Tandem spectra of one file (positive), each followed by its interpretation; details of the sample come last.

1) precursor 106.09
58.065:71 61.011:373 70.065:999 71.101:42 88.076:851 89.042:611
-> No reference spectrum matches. No formula scored well. It comes off at 920 s.

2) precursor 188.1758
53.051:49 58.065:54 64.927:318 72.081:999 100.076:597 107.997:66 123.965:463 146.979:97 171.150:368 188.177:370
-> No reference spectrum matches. No formula scored well. Fragments with one fitting formula: 171.150 C9H19N2O+, 100.076 C5H10NO+, 72.081 C4H10N+, 58.065 C3H8N+. It comes off at 920 s.

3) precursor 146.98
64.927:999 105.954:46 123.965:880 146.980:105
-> Likely inorganic or metal-containing ion. (p = 0.80). It comes off at 921 s.

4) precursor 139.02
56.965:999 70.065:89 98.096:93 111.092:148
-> Likely inorganic or metal-containing ion. A better scan would help confirm this. (p = 0.78). It comes off at 923 s.

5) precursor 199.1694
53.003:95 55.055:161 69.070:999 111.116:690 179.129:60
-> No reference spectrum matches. No formula scored well. Fragments with one fitting formula: 69.070 C5H9+, 55.055 C4H7+. It comes off at 924 s.

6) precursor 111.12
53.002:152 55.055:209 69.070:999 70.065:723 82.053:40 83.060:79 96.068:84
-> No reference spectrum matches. No formula scored well. It comes off at 925 s.

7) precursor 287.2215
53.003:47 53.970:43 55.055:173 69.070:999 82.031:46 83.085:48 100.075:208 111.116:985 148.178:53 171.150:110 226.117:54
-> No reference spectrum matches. No formula scored well. Fragments with one fitting formula: 111.116 C8H15+, 69.070 C5H9+, 55.055 C4H7+. It comes off at 926 s.

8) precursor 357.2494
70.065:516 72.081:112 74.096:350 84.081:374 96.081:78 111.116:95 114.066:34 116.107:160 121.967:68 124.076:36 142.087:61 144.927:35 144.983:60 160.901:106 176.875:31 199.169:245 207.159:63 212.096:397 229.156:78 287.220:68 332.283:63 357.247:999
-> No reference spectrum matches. No formula scored well. Fragments with one fitting formula: 142.087 C7H12NO2+, 116.107 C6H14NO+, 111.116 C8H15+, 96.081 C6H10N+, 84.081 C5H10N+, 74.096 C4H12N+, 72.081 C4H10N+, 70.065 C4H8N+. Possible markers: 84.081 (lysine or pipecolate immonium), 70.065 (proline immonium). It comes off at 926 s.

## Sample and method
Organism or sample type: Homo sapiens
Mass spectrometer: Q Exactive
Material: urine
Method: pHILIC, Q Exactive, positive mode MS/MS
Clinical group: resistant hypertension patients
Smoking: ExSmoker
Extract: chloroform/methanol/water (1:3:1)
Study: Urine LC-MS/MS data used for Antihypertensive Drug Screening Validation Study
